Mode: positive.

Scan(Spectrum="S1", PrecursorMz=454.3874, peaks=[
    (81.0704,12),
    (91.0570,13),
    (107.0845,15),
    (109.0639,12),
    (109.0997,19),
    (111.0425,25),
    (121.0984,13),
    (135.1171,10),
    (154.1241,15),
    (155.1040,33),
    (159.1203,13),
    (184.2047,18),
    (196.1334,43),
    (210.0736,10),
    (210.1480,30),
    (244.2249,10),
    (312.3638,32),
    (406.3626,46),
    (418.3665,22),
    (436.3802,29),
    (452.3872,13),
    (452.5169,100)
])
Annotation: Tentative composition C27H52NO4+. Retention 10.1 min.

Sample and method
Organism: Homo sapiens
MS platform: maXis
Study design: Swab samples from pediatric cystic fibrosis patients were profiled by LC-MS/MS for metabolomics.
Clinical group: pediatric cystic fibrosis
Method: maXis LC-MS/MS
Data set: Pediatric CF samples
